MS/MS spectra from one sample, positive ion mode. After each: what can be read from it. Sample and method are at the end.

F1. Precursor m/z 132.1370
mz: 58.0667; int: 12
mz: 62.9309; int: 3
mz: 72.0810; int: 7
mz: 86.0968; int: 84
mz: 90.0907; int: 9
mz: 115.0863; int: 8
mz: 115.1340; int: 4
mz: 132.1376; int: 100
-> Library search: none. No formula scored well. Small ions: 90.0907 C4H12NO+, 86.0968 C5H12N+, 72.0810 C4H10N+. Possible markers: 86.0968 (leucine or isoleucine immonium). It comes off at 3.6 min.

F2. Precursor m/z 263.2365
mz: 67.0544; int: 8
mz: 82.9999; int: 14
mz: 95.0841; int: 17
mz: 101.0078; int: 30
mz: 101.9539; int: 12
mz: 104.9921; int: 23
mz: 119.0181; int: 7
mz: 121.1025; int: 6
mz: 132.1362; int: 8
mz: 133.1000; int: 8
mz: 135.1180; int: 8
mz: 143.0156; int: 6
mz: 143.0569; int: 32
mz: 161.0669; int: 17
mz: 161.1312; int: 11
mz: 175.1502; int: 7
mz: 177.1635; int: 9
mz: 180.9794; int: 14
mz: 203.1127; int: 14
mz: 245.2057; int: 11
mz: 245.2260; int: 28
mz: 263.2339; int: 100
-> Best ion formula, uncertain: C18H31O+. It comes off at 3.0 min.

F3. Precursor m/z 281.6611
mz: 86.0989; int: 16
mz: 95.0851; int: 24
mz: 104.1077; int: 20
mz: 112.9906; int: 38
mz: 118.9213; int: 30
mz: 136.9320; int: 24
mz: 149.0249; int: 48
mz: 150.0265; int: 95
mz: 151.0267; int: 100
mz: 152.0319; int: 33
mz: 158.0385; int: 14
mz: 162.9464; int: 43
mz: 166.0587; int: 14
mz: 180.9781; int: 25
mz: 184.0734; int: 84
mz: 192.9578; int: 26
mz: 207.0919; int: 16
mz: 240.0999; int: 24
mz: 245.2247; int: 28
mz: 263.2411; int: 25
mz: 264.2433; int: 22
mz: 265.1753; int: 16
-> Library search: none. No formula scored well. It comes off at 2.4 min.

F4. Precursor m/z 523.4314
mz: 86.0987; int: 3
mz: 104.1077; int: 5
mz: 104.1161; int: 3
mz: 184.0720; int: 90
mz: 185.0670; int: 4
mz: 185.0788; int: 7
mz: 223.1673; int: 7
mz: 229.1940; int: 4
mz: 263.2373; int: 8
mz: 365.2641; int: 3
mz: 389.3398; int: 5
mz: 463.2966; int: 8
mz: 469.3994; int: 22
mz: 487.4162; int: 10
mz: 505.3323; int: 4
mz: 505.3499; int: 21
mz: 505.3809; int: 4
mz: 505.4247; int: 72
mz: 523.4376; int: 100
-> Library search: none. No formula scored well. Neutral losses: 3 H2O to 469.3994. Small ions: 104.1077 C5H14NO+. It comes off at 2.3 min.

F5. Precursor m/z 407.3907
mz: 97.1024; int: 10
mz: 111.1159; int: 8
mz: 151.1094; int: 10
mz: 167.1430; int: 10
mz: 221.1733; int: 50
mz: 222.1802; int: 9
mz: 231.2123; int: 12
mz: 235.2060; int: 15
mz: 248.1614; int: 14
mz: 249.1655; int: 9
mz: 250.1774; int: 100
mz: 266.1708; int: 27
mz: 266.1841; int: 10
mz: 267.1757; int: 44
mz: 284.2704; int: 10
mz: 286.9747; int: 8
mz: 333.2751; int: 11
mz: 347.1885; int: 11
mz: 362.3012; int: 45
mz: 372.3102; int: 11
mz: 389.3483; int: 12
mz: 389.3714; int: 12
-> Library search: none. No formula scored well. Small ions: 111.1159 C8H15+. It comes off at 3.1 min.

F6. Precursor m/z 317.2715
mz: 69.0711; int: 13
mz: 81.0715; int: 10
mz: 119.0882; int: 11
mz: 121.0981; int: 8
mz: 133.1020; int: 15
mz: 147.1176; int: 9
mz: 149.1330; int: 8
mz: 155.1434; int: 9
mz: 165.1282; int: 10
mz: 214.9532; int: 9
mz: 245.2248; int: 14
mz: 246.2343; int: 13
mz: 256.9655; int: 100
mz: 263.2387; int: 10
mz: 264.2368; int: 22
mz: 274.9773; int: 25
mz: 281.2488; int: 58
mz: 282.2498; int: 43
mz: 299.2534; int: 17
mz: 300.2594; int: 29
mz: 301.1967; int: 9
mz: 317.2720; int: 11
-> Best ion formula, uncertain: C18H37O4+. A better scan would help confirm this. Much of the strong signal is not assigned to this ion. It comes off at 2.8 min.

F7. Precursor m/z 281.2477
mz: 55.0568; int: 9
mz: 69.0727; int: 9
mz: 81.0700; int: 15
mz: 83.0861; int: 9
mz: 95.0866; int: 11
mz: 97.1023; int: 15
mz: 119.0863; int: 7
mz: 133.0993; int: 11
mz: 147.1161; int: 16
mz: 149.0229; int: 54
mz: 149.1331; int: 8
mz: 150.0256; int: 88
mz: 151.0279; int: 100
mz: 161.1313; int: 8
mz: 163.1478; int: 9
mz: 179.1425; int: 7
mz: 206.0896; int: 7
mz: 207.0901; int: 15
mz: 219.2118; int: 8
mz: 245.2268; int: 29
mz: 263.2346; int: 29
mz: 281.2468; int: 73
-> Composition C18H33O2+; not identified further. A better scan would help confirm this. Much of the strong signal is not assigned to this ion. It comes off at 3.0 min.

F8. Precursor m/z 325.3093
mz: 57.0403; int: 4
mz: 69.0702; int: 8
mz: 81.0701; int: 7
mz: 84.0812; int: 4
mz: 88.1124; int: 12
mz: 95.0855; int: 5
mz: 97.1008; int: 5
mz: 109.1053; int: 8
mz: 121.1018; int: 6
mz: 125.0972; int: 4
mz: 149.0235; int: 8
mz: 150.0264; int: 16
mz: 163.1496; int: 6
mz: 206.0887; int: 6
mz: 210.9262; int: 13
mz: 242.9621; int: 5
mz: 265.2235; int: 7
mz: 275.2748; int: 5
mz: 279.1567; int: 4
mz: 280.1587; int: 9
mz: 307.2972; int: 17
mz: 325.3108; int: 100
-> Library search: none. No formula scored well. Neutral losses: H2O to 307.2972. Small ions: 121.1018 C9H13+, 97.1008 C7H13+, 95.0855 C7H11+, 88.1124 C5H14N+, 84.0812 C5H10N+, 81.0701 C6H9+, 69.0702 C5H9+. Possible markers: 84.0812 (lysine or pipecolate immonium). It comes off at 3.7 min.

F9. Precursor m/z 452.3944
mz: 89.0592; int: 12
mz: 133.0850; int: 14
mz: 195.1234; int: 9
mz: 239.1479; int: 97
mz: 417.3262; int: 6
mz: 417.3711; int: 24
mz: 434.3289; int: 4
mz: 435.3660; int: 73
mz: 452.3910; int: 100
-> [M+NH4]+ of C24H50O6; a weak lead is CCCCCCCCCCCCCCOCCOCCOCCOCCOCCO or something close to it. Class: Organooxygen compounds. It comes off at 3.5 min.
Peak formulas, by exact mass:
452.3910 = C24H54NO6+ (precursor)
435.3660 = C24H51O6+
239.1479 = C10H23O6+
195.1234 = C8H19O5+
Structure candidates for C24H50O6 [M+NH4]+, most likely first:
0.43 CCCCCCCCCCCCCCOCCOCCOCCOCCOCCO
0.05 CCCCCCCCCCCCC(C)OCCOCCOCCOCCOCCO (in silico)
0.52 none of these

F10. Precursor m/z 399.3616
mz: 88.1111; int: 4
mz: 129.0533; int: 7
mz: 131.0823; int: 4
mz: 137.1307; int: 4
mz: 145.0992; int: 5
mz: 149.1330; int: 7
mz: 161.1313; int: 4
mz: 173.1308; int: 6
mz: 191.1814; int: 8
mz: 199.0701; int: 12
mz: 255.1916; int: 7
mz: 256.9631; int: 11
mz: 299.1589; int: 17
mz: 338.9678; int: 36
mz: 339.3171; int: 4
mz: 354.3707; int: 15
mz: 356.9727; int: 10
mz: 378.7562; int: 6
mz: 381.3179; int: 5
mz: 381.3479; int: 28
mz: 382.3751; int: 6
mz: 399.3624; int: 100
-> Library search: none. No formula scored well. Neutral losses: H2O to 381.3479. Small ions: 149.1330 C11H17+, 88.1111 C5H14N+. It comes off at 5.0 min.

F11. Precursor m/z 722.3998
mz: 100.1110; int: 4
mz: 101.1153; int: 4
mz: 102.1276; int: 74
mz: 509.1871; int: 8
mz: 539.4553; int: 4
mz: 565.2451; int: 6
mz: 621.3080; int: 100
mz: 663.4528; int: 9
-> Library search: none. Candidate ion formulas, none certain: C34H60NO15+ (78% of fragment height). Small ions: 102.1276 C6H16N+. It comes off at 4.8 min.

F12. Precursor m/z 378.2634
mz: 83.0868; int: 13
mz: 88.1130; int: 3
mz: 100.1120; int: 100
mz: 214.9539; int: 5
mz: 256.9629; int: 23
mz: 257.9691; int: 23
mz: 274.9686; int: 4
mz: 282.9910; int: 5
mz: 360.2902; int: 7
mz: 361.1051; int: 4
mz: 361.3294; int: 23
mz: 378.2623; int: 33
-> Ion C22H36NO4+, likely [M+H]+ of C22H35NO4; structure open. A better scan would help confirm this. It comes off at 3.4 min.
Peak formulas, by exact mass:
378.2623 = C22H36NO4+ (precursor)
100.1120 = C6H14N+
Structure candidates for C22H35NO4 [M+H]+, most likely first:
0.14 CCCCCCCCOC(=O)c1ccccc1C(=O)OCCN(CC)CC
0.86 none of these

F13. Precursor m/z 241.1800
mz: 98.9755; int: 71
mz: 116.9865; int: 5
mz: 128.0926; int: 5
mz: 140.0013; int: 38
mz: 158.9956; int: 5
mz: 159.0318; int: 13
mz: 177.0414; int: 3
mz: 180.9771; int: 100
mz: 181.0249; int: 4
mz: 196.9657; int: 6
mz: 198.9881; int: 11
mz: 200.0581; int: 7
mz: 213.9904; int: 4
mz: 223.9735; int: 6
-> Composition C14H25O3+; not identified further. This ion alone may not settle the call. Much of the strong signal is not assigned to this ion. It comes off at 4.2 min.

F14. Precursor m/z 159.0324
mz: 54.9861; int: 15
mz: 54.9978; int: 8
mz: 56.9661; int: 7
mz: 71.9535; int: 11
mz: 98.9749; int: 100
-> Likely inorganic or metal-containing ion. It comes off at 5.1 min.

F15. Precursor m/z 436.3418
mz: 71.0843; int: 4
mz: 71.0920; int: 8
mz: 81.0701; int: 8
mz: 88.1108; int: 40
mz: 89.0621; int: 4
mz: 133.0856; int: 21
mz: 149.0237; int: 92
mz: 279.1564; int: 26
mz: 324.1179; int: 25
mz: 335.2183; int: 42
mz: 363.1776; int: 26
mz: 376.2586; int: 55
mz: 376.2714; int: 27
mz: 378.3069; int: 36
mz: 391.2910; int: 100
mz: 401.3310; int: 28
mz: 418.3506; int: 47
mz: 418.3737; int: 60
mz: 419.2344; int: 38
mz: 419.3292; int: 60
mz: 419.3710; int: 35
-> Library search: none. No formula scored well. Small ions: 88.1108 C5H14N+, 81.0701 C6H9+. It comes off at 3.0 min.

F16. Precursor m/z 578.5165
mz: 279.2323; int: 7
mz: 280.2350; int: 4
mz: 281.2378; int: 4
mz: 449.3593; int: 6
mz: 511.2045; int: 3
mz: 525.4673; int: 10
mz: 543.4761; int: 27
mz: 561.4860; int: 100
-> Ion C36H68NO4+, likely [M+NH4]+ of C36H64O4; structure open. It comes off at 4.2 min.
Peak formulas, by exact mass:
561.4860 = C36H65O4+
543.4761 = C36H63O3+
525.4673 = C36H61O2+
449.3593 = C28H49O4+
279.2323 = C18H31O2+
Structure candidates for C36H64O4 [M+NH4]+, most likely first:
0.30 CCCCCCC1C=CC(CCCCCCCC(=O)O)C(C=CCCCCCCCC(=O)O)C1CCCCCC
0.13 CCCCCC=CCC1C(CCCCCC)C=CC(CCCCCCCC(=O)O)C1CCCCCCCC(=O)O
0.09 CCCCCC1C=CC(CCCCCCCCC(=O)O)C(C=CCCCCCCCCC(=O)O)C1CCCCC
0.48 none of these

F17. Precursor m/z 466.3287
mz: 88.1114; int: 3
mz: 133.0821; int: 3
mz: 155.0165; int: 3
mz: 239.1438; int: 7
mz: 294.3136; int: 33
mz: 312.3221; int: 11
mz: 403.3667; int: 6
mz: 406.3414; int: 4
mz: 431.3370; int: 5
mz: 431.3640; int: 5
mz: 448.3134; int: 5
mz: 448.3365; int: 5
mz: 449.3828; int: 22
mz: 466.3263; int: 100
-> Best ion formula, uncertain: C23H49NO6P+. A better scan would help confirm this. It comes off at 3.0 min.

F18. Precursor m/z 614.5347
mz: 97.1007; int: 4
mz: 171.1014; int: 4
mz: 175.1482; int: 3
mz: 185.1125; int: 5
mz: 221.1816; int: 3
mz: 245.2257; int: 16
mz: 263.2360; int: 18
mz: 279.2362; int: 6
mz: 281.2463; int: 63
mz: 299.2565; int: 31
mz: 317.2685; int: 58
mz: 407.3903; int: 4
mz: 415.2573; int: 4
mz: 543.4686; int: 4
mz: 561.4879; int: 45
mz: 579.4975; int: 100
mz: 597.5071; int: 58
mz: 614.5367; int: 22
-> Ion C36H72NO6+, likely [M+NH4]+ of C36H68O6; structure open. It comes off at 3.1 min.
Peak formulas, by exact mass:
614.5367 = C36H72NO6+ (precursor)
597.5071 = C36H69O6+
579.4975 = C36H67O5+
561.4879 = C36H65O4+
317.2685 = C18H37O4+
299.2565 = C18H35O3+
281.2463 = C18H33O2+
263.2360 = C18H31O+
245.2257 = C18H29+
97.1007 = C7H13+

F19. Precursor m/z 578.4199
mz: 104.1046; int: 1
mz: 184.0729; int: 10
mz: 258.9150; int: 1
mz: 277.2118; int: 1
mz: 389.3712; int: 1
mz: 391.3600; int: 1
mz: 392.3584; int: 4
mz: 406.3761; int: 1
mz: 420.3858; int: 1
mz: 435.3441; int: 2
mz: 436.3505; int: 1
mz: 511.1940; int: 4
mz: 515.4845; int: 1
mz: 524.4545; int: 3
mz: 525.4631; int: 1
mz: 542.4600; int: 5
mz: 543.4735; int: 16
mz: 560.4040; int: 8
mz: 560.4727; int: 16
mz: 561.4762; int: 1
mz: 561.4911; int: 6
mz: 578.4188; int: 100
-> Best ion formula, uncertain: C30H61NO7P+. It comes off at 3.5 min.

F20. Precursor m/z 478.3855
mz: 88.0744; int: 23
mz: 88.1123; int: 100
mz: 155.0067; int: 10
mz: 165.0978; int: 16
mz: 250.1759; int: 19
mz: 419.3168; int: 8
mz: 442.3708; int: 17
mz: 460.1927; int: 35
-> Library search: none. No formula scored well. Small ions: 88.1123 C5H14N+, 88.0744 C4H10NO+. It comes off at 2.9 min.

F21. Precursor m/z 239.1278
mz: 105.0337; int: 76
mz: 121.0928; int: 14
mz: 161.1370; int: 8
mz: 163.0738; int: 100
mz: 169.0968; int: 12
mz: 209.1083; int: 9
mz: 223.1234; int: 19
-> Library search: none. Candidate ion formulas, none certain: C13H19O4+ (48% of fragment height). It comes off at 2.9 min.

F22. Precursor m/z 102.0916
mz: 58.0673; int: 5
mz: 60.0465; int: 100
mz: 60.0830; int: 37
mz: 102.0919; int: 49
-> Best ion formula, uncertain: C5H12NO+. It comes off at 3.0 min.

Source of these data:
Species: Homo sapiens
Preparation in this study: Serum lipid extraction.
Sample: material: serum; clinical group: benign multiple sclerosis; method: LC-QTOF positive mode
Dataset: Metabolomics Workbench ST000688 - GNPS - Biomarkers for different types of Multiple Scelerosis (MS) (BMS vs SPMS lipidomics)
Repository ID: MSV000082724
